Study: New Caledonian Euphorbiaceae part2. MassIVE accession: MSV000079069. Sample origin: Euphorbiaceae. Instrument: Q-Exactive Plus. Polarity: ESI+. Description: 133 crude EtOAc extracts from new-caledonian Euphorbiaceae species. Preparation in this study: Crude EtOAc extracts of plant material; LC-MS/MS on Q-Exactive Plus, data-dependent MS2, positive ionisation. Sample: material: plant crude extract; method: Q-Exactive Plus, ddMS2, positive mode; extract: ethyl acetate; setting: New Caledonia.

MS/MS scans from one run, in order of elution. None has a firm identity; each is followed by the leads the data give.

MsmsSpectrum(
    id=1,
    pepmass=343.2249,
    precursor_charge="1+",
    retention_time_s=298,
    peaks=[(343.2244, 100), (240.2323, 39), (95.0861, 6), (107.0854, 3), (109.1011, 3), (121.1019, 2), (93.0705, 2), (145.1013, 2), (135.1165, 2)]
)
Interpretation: Fragments with one fitting formula: 109.1011 C8H13+, 107.0854 C8H11+, 95.0861 C7H11+.

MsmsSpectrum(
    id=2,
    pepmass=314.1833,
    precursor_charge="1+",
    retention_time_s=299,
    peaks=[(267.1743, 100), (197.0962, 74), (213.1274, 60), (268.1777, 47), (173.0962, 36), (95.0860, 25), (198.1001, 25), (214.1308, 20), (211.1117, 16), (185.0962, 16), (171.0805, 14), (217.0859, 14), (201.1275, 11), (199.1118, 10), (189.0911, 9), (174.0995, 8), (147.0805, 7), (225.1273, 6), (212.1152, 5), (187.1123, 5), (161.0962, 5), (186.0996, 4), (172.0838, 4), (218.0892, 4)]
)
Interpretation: Ion formula C20H25O3+; adduct and structure open. What was isolated is the M+1 isotope of that ion.

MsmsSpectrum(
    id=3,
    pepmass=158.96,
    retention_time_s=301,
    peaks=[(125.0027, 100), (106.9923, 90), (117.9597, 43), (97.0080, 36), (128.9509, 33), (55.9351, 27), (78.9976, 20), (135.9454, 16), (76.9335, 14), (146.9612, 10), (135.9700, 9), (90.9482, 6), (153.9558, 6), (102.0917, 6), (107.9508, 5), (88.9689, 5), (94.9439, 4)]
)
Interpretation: Likely calcium adduct ion: CaC4H2NO2Na+.

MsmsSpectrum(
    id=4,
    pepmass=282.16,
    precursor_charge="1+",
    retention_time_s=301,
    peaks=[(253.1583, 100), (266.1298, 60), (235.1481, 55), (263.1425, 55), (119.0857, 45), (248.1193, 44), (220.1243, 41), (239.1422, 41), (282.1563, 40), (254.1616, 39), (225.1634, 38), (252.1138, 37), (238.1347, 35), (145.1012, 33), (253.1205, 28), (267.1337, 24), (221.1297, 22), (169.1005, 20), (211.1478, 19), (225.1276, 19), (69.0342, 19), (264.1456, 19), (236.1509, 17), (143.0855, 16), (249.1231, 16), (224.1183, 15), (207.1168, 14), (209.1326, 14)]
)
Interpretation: Fragments with one fitting formula: 145.1012 C11H13+, 143.0855 C11H11+, 119.0857 C9H11+.

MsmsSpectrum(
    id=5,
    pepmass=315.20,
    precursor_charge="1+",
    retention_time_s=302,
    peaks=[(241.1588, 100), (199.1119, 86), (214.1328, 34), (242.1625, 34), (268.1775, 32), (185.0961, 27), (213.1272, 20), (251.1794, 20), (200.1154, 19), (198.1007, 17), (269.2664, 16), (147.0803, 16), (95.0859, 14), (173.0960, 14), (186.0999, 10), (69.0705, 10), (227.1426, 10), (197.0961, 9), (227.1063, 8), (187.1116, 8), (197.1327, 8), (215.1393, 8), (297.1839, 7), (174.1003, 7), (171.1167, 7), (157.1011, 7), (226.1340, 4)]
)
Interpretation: Likely calcium adduct ion: CaC16H34NCl+.

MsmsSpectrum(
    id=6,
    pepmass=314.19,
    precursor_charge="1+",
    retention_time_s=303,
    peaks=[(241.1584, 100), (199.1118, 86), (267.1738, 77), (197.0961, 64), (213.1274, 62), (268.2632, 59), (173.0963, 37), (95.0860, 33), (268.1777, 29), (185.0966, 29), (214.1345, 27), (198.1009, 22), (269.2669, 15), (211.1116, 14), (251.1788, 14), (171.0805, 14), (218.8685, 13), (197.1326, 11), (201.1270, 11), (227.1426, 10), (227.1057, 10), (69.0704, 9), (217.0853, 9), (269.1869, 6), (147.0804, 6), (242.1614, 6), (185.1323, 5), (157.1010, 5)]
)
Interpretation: Fragments with one fitting formula: 157.1010 C12H13+, 95.0860 C7H11+, 69.0704 C5H9+.

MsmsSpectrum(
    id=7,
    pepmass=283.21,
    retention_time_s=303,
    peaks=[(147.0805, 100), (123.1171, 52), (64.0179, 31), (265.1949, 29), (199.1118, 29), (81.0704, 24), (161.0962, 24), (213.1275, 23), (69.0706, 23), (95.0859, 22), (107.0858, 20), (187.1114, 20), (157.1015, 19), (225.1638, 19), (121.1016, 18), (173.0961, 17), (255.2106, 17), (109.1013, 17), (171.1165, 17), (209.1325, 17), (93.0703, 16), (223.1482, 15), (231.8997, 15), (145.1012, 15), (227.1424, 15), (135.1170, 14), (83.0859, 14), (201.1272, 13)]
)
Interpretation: Fragments with one fitting formula: 135.1170 C10H15+, 123.1171 C9H15+, 109.1013 C8H13+, 107.0858 C8H11+, 95.0859 C7H11+, 93.0703 C7H9+, 83.0859 C6H11+, 81.0704 C6H9+, 69.0706 C5H9+, 64.0179 C4H2N+.

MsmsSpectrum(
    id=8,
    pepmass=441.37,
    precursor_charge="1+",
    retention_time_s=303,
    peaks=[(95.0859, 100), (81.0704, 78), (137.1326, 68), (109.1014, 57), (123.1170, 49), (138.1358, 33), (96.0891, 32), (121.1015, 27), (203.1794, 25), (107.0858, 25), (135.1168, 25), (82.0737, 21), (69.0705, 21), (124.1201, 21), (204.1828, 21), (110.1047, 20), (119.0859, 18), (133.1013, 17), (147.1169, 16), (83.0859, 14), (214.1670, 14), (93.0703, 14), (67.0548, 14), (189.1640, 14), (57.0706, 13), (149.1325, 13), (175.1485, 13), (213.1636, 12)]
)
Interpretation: Fragments with one fitting formula: 149.1325 C11H17+, 147.1169 C11H15+, 137.1326 C10H17+, 135.1168 C10H15+, 123.1170 C9H15+, 119.0859 C9H11+, 109.1014 C8H13+, 107.0858 C8H11+, 95.0859 C7H11+, 93.0703 C7H9+, 83.0859 C6H11+, 81.0704 C6H9+, 69.0705 C5H9+, 67.0548 C5H7+.

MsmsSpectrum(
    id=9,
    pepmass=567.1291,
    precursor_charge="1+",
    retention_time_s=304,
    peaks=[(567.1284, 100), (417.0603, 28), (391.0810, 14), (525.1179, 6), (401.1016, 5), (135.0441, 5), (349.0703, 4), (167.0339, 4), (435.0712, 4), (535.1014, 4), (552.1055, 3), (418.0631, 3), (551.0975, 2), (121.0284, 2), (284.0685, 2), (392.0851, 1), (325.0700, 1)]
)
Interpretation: No annotation.

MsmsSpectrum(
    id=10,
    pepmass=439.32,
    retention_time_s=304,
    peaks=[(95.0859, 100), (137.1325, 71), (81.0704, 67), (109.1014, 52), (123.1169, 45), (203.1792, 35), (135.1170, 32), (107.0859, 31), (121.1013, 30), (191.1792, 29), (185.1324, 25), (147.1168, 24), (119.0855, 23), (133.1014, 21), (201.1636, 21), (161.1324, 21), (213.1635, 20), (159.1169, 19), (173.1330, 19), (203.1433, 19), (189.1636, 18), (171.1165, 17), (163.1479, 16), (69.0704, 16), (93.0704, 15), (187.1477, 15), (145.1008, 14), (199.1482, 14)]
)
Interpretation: Fragments with one fitting formula: 173.1330 C13H17+, 171.1165 C13H15+, 163.1479 C12H19+, 161.1324 C12H17+, 159.1169 C12H15+, 147.1168 C11H15+, 145.1008 C11H13+, 137.1325 C10H17+, 135.1170 C10H15+, 123.1169 C9H15+, 119.0855 C9H11+, 109.1014 C8H13+, 107.0859 C8H11+, 95.0859 C7H11+, 93.0704 C7H9+, 81.0704 C6H9+, 69.0704 C5H9+.

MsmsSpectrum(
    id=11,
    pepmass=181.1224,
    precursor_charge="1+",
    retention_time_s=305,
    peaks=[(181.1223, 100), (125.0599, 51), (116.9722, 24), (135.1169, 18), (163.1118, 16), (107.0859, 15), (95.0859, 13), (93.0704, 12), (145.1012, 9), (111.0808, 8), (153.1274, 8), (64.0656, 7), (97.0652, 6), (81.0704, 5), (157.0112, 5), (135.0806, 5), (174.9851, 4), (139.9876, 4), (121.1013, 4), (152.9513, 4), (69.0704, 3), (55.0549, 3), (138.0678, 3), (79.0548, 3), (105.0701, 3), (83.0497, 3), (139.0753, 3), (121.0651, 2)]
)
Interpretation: Fragments with one fitting formula: 163.1118 C11H15O+, 153.1274 C10H17O+, 135.1169 C10H15+, 135.0806 C9H11O+, 125.0599 C7H9O2+, 111.0808 C7H11O+, 107.0859 C8H11+, 105.0701 C8H9+, 97.0652 C6H9O+, 95.0859 C7H11+, 93.0704 C7H9+, 83.0497 C5H7O+, 81.0704 C6H9+, 79.0548 C6H7+, 69.0704 C5H9+, 55.0549 C4H7+.

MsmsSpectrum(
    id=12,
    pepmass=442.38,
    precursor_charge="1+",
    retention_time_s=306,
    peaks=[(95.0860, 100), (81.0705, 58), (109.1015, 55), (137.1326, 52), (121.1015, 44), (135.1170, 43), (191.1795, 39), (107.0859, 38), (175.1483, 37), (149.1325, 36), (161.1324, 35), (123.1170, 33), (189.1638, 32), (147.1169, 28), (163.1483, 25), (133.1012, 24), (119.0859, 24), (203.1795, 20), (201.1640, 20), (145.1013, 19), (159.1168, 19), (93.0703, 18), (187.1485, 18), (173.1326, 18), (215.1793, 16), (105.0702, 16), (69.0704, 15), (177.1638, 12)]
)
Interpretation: Fragments with one fitting formula: 173.1326 C13H17+, 163.1483 C12H19+, 161.1324 C12H17+, 159.1168 C12H15+, 149.1325 C11H17+, 147.1169 C11H15+, 145.1013 C11H13+, 137.1326 C10H17+, 135.1170 C10H15+, 123.1170 C9H15+, 119.0859 C9H11+, 109.1015 C8H13+, 107.0859 C8H11+, 105.0702 C8H9+, 95.0860 C7H11+, 93.0703 C7H9+, 81.0705 C6H9+, 69.0704 C5H9+.

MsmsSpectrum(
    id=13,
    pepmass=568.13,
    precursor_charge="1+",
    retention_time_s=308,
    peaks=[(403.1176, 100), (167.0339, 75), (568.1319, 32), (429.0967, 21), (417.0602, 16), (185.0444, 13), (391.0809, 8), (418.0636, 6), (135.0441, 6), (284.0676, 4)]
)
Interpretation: Tentative composition C32H23O10+. What was isolated is the M+1 isotope of that ion.

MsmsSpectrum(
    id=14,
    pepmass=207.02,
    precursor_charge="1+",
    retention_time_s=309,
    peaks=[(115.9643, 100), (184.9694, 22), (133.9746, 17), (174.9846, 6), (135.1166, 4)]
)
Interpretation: Likely inorganic or metal-containing ion.

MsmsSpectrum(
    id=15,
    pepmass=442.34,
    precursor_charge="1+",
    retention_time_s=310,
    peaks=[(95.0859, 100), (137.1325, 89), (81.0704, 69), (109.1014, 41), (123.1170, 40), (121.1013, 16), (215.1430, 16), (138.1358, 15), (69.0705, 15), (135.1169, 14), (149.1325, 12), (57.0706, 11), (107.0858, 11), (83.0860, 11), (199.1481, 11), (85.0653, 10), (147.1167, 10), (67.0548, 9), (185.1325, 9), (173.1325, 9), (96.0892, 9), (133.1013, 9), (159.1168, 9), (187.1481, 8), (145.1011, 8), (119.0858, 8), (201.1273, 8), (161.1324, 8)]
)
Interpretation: Ion formula C29H45O3+; adduct and structure open. What was isolated is the M+1 isotope of that ion.

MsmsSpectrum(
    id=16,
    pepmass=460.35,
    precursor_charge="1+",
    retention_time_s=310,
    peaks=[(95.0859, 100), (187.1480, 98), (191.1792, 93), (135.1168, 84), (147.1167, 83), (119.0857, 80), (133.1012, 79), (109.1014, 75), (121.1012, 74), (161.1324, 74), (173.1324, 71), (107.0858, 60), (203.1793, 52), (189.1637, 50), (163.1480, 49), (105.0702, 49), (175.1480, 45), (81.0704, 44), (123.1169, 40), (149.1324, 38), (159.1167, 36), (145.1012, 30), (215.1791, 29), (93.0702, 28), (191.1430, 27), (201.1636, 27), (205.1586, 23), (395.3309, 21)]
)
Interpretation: C29H47O4+; most likely C29H46O4 as [M+H]+. No structure assigned. Class: Prenol lipids. What was isolated is the M+1 isotope of that ion.

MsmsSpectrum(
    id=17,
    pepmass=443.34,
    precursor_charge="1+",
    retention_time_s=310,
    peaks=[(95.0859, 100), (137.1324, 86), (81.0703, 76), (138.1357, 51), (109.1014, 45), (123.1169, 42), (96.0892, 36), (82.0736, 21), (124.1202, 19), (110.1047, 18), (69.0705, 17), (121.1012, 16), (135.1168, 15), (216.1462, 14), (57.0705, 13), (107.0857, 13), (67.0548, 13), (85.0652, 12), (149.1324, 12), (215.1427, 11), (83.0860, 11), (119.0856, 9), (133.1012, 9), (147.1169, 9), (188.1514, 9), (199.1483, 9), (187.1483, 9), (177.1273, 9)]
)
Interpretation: Fragments with one fitting formula: 149.1324 C11H17+, 147.1169 C11H15+, 137.1324 C10H17+, 135.1168 C10H15+, 123.1169 C9H15+, 119.0856 C9H11+, 109.1014 C8H13+, 107.0857 C8H11+, 95.0859 C7H11+, 85.0652 C5H9O+, 83.0860 C6H11+, 81.0703 C6H9+, 69.0705 C5H9+, 67.0548 C5H7+, 57.0705 C4H9+.

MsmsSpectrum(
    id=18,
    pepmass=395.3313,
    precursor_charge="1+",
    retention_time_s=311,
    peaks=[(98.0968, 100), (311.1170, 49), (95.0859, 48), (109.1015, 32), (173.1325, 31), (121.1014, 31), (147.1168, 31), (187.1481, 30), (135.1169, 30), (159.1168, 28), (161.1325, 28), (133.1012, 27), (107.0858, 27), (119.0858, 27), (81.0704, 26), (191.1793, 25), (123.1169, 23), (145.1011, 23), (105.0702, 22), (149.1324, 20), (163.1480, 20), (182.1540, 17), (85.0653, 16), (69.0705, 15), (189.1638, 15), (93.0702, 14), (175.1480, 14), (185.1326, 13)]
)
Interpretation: Fragments with one fitting formula: 173.1325 C13H17+, 163.1480 C12H19+, 161.1325 C12H17+, 159.1168 C12H15+, 149.1324 C11H17+, 147.1168 C11H15+, 145.1011 C11H13+, 135.1169 C10H15+, 123.1169 C9H15+, 119.0858 C9H11+, 109.1015 C8H13+, 107.0858 C8H11+, 105.0702 C8H9+, 98.0968 C6H12N+, 95.0859 C7H11+, 93.0702 C7H9+, 85.0653 C5H9O+, 81.0704 C6H9+, 69.0705 C5H9+.

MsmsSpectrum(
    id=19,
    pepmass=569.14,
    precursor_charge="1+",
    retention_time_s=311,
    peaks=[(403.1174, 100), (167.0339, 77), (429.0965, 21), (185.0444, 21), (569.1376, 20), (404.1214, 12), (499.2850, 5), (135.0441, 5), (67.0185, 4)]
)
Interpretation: Unknown.
